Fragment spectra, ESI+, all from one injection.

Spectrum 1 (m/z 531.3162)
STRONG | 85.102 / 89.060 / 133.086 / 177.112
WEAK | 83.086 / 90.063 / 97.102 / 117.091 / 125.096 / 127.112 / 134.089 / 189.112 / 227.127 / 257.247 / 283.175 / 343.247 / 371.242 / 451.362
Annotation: [M+H]+ of C24H50O10S; a weak lead is CCCCCCCCCCCCOCCOCCOCCOCCOCCOCCOS(=O)(=O)O or something close to it. Retention time: 5.4 min.
Chance of each structure for C24H50O10S [M+H]+: 0.59 CCCCCCCCCCCCOCCOCCOCCOCCOCCOCCOS(=O)(=O)O; 0.41 other
Annotated peaks: 85.102 C6H13+; 89.060 C4H9O2+; 97.102 C7H13+; 125.096 C8H13O+; 133.086 C6H13O3+; 177.112 C8H17O4+; 189.112 C9H17O4+; 227.127 C12H19O4+; 257.247 C16H33O2+; 283.175 C12H27O7+; 451.362 C24H51O7+ (SO3 lost)

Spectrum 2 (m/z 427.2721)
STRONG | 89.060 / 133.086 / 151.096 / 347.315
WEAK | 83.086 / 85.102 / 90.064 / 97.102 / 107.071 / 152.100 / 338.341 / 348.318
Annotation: [M+H]+ of C20H42O7S; a weak lead is 2-[2-(2-tetradecoxyethoxy)ethoxy]ethyl hydrogen sulfate, CCCCCCCCCCCCCCOCCOCCOCCOS(=O)(=O)O or something close to it. Class: Organic sulfuric acids and derivatives. Retention time: 5.9 min.
Chance of each structure for C20H42O7S [M+H]+: 0.64 2-[2-(2-tetradecoxyethoxy)ethoxy]ethyl hydrogen sulfate, CCCCCCCCCCCCCCOCCOCCOCCOS(=O)(=O)O; 0.36 other
Annotated peaks: 85.102 C6H13+; 89.060 C4H9O2+; 107.071 C4H11O3+; 133.086 C6H13O3+; 151.096 C6H15O4+; 347.315 C20H43O4+ (SO3 lost)

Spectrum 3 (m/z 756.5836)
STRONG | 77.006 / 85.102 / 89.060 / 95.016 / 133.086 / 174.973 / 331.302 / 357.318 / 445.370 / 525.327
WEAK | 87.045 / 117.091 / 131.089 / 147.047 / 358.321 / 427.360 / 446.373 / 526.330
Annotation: Tentative composition C39H82NO12+. Another ion of the same compound would help confirm this. Retention time: 5.9 min.

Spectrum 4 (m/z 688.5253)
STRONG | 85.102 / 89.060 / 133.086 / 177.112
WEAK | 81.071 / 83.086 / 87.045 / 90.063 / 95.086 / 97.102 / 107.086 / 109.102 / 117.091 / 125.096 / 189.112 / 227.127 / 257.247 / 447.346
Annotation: By mass alone: 133.086 C6H13O3+, 125.096 C8H13O+, 117.091 C6H13O2+, 109.102 C8H13+, 107.086 C8H11+, 97.102 C7H13+, 95.086 C7H11+, 89.060 C4H9O2+, 87.045 C4H7O2+, 85.102 C6H13+, 83.086 C6H11+. Often a marker: 133.086 (polyethylene glycol unit), 89.060 (polyethylene glycol unit); isomers are possible. Retention time: 5.5 min.

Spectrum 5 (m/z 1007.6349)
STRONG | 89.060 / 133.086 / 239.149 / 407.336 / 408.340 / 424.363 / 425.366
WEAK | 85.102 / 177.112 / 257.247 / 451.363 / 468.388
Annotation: By mass alone: 133.086 C6H13O3+, 89.060 C4H9O2+, 85.102 C6H13+. Often a marker: 133.086 (polyethylene glycol unit), 89.060 (polyethylene glycol unit); isomers are possible. Retention time: 5.3 min.

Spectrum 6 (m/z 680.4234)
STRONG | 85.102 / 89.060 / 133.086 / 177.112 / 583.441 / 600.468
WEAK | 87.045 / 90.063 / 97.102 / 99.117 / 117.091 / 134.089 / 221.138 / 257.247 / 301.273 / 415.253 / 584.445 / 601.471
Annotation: [M+NH4]+ of C30H62O13S; a weak lead is CCCCCCCCCCCCOCCOCCOCCOCCOCCOCCOCCOCCOCCOS(=O)(=O)O or something close to it. Class: Organic sulfuric acids and derivatives. Retention time: 5.4 min.
Chance of each structure for C30H62O13S [M+NH4]+: 0.53 CCCCCCCCCCCCOCCOCCOCCOCCOCCOCCOCCOCCOCCOS(=O)(=O)O; 0.47 other
Annotated peaks: 85.102 C6H13+; 87.045 C4H7O2+; 89.060 C4H9O2+; 97.102 C7H13+; 117.091 C6H13O2+; 133.086 C6H13O3+; 177.112 C8H17O4+; 221.138 C10H21O5+; 257.247 C16H33O2+; 301.273 C18H37O3+; 415.253 C18H39O10+; 583.441 C30H63O10+ (H3NO3S lost)

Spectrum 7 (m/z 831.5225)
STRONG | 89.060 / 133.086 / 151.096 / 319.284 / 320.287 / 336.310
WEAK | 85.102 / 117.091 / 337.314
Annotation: By mass alone: 133.086 C6H13O3+, 89.060 C4H9O2+. Often a marker: 133.086 (polyethylene glycol unit), 89.060 (polyethylene glycol unit); isomers are possible. Retention time: 5.3 min.

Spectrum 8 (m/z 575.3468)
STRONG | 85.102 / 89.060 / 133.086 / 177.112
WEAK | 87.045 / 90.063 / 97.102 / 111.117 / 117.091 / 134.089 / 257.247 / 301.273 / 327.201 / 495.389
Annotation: [M+H]+ of C26H54O11S; a weak lead is CCCCCCCCCCCCOCCOCCOCCOCCOCCOCCOCCOS(=O)(=O)O or something close to it. Class: Organic sulfuric acids and derivatives. Retention time: 5.4 min.
Chance of each structure for C26H54O11S [M+H]+: 0.60 CCCCCCCCCCCCOCCOCCOCCOCCOCCOCCOCCOS(=O)(=O)O; 0.40 other
Annotated peaks: 85.102 C6H13+; 87.045 C4H7O2+; 89.060 C4H9O2+; 97.102 C7H13+; 117.091 C6H13O2+; 133.086 C6H13O3+; 177.112 C8H17O4+; 257.247 C16H33O2+; 327.201 C14H31O8+; 495.389 C26H55O8+ (SO3 lost)

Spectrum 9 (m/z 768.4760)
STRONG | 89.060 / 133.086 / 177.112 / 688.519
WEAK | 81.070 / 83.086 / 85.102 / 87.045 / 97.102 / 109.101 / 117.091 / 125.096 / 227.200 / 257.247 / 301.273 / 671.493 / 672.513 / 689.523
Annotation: Ion C34H74NO15S+, likely [M+NH4]+ of C34H70O15S; structure open. Retention time: 5.5 min.
Chance of each structure for C34H70O15S [M+NH4]+: 0.47 CCCCCCCCCCCCOCCOCCOCCOCCOCCOCCOCCOCCOCCOCCOCCOS(=O)(=O)O; 0.53 other
Annotated peaks: 81.070 C6H9+; 83.086 C6H11+; 85.102 C6H13+; 87.045 C4H7O2+; 89.060 C4H9O2+; 97.102 C7H13+; 109.101 C8H13+; 117.091 C6H13O2+; 125.096 C8H13O+; 133.086 C6H13O3+; 177.112 C8H17O4+; 227.200 C14H27O2+; 257.247 C16H33O2+; 301.273 C18H37O3+; 671.493 C34H71O12+ (H3NO3S lost)

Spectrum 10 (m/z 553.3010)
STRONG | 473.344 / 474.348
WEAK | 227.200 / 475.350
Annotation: [M+Na]+ of C24H50O10S; a weak lead is CCCCCCCCCCCCOCCOCCOCCOCCOCCOCCOS(=O)(=O)O or something close to it. Class: Organic sulfuric acids and derivatives. Retention time: 5.4 min.
Chance of each structure for C24H50O10S [M+Na]+: 0.68 CCCCCCCCCCCCOCCOCCOCCOCCOCCOCCOS(=O)(=O)O; 0.32 other
Annotated peaks: 227.200 C14H27O2+; 473.344 C24H50NaO7+ (SO3 lost)

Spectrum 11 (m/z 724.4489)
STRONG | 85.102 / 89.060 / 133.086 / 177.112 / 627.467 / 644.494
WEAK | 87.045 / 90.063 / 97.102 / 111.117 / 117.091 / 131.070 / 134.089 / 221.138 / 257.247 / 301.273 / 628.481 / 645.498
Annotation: [M+NH4]+ of C32H66O14S; a weak lead is CCCCCCCCCCCCOCCOCCOCCOCCOCCOCCOCCOCCOCCOCCOS(=O)(=O)O or something close to it. Retention time: 5.4 min.
Chance of each structure for C32H66O14S [M+NH4]+: 0.65 CCCCCCCCCCCCOCCOCCOCCOCCOCCOCCOCCOCCOCCOCCOS(=O)(=O)O; 0.35 other
Annotated peaks: 85.102 C6H13+; 87.045 C4H7O2+; 89.060 C4H9O2+; 97.102 C7H13+; 117.091 C6H13O2+; 133.086 C6H13O3+; 177.112 C8H17O4+; 257.247 C16H33O2+; 301.273 C18H37O3+; 627.467 C32H67O11+ (H3NO3S lost)

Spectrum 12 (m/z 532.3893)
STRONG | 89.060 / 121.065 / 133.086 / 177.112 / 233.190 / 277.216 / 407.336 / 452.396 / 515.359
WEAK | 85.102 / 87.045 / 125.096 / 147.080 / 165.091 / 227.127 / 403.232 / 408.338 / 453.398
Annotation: By mass alone: 133.086 C6H13O3+, 125.096 C8H13O+, 121.065 C8H9O+, 89.060 C4H9O2+, 87.045 C4H7O2+, 85.102 C6H13+. Often a marker: 133.086 (polyethylene glycol unit), 89.060 (polyethylene glycol unit); isomers are possible. Retention time: 5.3 min.

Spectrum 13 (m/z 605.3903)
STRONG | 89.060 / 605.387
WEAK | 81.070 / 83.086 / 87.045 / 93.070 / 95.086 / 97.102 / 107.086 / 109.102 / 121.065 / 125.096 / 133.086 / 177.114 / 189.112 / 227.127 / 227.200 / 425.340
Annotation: Candidate ion formulas, none certain: C32H53N4O7+, score 0.18. By mass alone: 133.086 C6H13O3+, 125.096 C8H13O+, 121.065 C8H9O+, 109.102 C8H13+, 107.086 C8H11+, 97.102 C7H13+, 95.086 C7H11+, 93.070 C7H9+, 89.060 C4H9O2+, 87.045 C4H7O2+, 83.086 C6H11+, 81.070 C6H9+. Often a marker: 133.086 (polyethylene glycol unit), 89.060 (polyethylene glycol unit); isomers are possible. Retention time: 5.3 min.

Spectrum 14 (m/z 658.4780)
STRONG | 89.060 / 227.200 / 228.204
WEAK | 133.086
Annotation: By mass alone: 133.086 C6H13O3+, 89.060 C4H9O2+. Often a marker: 89.060 (polyethylene glycol unit); isomers are possible. Retention time: 5.4 min.

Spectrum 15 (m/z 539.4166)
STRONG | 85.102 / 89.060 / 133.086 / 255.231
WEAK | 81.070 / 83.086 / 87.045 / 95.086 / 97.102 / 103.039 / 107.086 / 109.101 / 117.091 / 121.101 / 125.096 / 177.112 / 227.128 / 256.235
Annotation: Ion C28H59O9+, likely [M+H]+ of C28H58O9; structure open. Class: Organooxygen compounds. Retention time: 5.5 min.
Chance of each structure for C28H58O9 [M+H]+: 0.47 Octaethylene glycol monododecyl ether, CCCCCCCCCCCCOCCOCCOCCOCCOCCOCCOCCOCCO; 0.05 CC(C)CC(C)CC(CC(C)C)OCCOCCOCCOCCOCCOCCOCCOCCO; 0.48 other
Annotated peaks: 81.070 C6H9+; 83.086 C6H11+; 85.102 C6H13+; 87.045 C4H7O2+; 89.060 C4H9O2+; 95.086 C7H11+; 97.102 C7H13+; 103.039 C4H7O3+; 107.086 C8H11+; 109.101 C8H13+; 117.091 C6H13O2+; 121.101 C9H13+; 125.096 C8H13O+; 133.086 C6H13O3+; 177.112 C8H17O4+; 227.128 C12H19O4+; 255.231 C16H31O2+

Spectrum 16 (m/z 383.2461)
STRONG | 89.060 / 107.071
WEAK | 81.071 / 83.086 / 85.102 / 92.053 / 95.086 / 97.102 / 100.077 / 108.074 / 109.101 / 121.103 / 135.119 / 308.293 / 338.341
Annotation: Ion C18H39O6S+, likely [M+H]+ of C18H38O6S; structure open. Retention time: 5.8 min.
Chance of each structure for C18H38O6S [M+H]+: 0.38 2-(2-tetradecoxyethoxy)ethyl hydrogen sulfate, CCCCCCCCCCCCCCOCCOCCOS(=O)(=O)O; 0.62 other
Annotated peaks: 81.071 C6H9+; 83.086 C6H11+; 85.102 C6H13+; 89.060 C4H9O2+; 95.086 C7H11+; 107.071 C4H11O3+; 109.101 C8H13+

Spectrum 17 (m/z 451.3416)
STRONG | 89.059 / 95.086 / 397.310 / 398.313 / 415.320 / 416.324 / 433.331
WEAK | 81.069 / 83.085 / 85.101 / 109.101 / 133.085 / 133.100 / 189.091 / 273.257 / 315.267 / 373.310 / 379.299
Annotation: Ion C27H47O5+, likely [M+H]+ of C27H46O5; structure open. Retention time: 5.6 min.
Annotated peaks: 81.069 C6H9+; 83.085 C6H11+; 85.101 C6H13+; 95.086 C7H11+; 109.101 C8H13+; 189.091 C12H13O2+; 273.257 C20H33+ (C7H14O5 lost); 373.310 C25H41O2+ (C2H6O3 lost); 379.299 C27H39O+ (H8O4 lost); 397.310 C27H41O2+ (3 H2O lost); 415.320 C27H43O3+ (2 H2O lost); 433.331 C27H45O4+ (H2O lost)

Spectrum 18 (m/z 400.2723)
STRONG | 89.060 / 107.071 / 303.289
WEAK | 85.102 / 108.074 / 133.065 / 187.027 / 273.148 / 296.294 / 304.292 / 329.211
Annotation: [M+NH4]+ of C18H38O6S; a weak lead is 2-(2-tetradecoxyethoxy)ethyl hydrogen sulfate, CCCCCCCCCCCCCCOCCOCCOS(=O)(=O)O or something close to it. Class: Organic sulfuric acids and derivatives. Retention time: 5.7 min.
Chance of each structure for C18H38O6S [M+NH4]+: 0.61 2-(2-tetradecoxyethoxy)ethyl hydrogen sulfate, CCCCCCCCCCCCCCOCCOCCOS(=O)(=O)O; 0.39 other
Annotated peaks: 85.102 C6H13+; 89.060 C4H9O2+; 107.071 C4H11O3+; 303.289 C18H39O3+ (H3NO3S lost)

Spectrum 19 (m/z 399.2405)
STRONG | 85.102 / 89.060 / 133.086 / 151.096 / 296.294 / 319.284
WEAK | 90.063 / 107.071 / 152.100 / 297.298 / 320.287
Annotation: [M+H]+ of C18H38O7S; a weak lead is 2-[2-(2-dodecoxyethoxy)ethoxy]ethyl hydrogen sulfate, CCCCCCCCCCCCOCCOCCOCCOS(=O)(=O)O or something close to it. Retention time: 5.3 min.
Chance of each structure for C18H38O7S [M+H]+: 0.63 2-[2-(2-dodecoxyethoxy)ethoxy]ethyl hydrogen sulfate, CCCCCCCCCCCCOCCOCCOCCOS(=O)(=O)O; 0.37 other
Annotated peaks: 85.102 C6H13+; 89.060 C4H9O2+; 107.071 C4H11O3+; 133.086 C6H13O3+; 151.096 C6H15O4+; 319.284 C18H39O4+ (SO3 lost)

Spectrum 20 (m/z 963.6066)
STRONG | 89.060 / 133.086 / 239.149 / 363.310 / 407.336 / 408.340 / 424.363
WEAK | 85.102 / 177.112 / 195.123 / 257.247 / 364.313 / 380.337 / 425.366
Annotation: By mass alone: 133.086 C6H13O3+, 89.060 C4H9O2+, 85.102 C6H13+. Often a marker: 133.086 (polyethylene glycol unit), 89.060 (polyethylene glycol unit); isomers are possible. Retention time: 5.3 min.

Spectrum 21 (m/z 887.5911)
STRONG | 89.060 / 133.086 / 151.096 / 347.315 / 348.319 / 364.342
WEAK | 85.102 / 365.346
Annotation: By mass alone: 133.086 C6H13O3+, 89.060 C4H9O2+. Often a marker: 133.086 (polyethylene glycol unit), 89.060 (polyethylene glycol unit); isomers are possible. Retention time: 5.9 min.

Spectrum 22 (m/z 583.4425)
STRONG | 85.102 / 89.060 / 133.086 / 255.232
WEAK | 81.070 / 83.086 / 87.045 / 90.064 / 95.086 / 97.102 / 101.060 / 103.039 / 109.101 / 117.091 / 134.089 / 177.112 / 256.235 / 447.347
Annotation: Likely Polidocanol, CCCCCCCCCCCCOCCOCCOCCOCCOCCOCCOCCOCCOCCO or a close isomer (C30H62O10, [M+H]+). Retention time: 5.5 min.
Chance of each structure for C30H62O10 [M+H]+: 0.78 Polidocanol, CCCCCCCCCCCCOCCOCCOCCOCCOCCOCCOCCOCCOCCO; 0.22 other
Annotated peaks: 81.070 C6H9+; 85.102 C6H13+; 87.045 C4H7O2+; 89.060 C4H9O2+; 95.086 C7H11+; 97.102 C7H13+; 101.060 C5H9O2+; 103.039 C4H7O3+; 109.101 C8H13+; 117.091 C6H13O2+; 133.086 C6H13O3+; 177.112 C8H17O4+; 255.232 C16H31O2+

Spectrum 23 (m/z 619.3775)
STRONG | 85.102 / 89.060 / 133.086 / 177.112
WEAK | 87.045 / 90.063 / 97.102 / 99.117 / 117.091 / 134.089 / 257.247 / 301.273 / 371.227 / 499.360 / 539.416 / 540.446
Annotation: By mass alone: 133.086 C6H13O3+, 117.091 C6H13O2+, 89.060 C4H9O2+, 87.045 C4H7O2+, 85.102 C6H13+. Often a marker: 133.086 (polyethylene glycol unit), 89.060 (polyethylene glycol unit); isomers are possible. Retention time: 5.4 min.

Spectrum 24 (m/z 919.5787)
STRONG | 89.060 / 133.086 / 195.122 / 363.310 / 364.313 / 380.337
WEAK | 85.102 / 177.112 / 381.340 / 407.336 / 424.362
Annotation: By mass alone: 133.086 C6H13O3+, 89.060 C4H9O2+, 85.102 C6H13+. Often a marker: 133.086 (polyethylene glycol unit), 89.060 (polyethylene glycol unit); isomers are possible. Retention time: 5.3 min.

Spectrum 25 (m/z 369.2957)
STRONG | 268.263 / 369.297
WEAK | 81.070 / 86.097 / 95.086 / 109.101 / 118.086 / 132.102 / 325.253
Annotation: By mass alone: 132.102 C6H14NO2+, 109.101 C8H13+, 86.097 C5H12N+. Retention time: 5.8 min.

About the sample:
Source given for the study: Bike
Instrument: Q Exactive
Preparation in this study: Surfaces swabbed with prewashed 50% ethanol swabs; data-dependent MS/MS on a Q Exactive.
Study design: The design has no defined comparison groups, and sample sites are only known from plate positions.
Material: swab of bike, helmet or lock surface
Extract: 50% ethanol swab
Setting: bike and helmet surfaces
Title: Wide MS Course Human Habitat Group 1
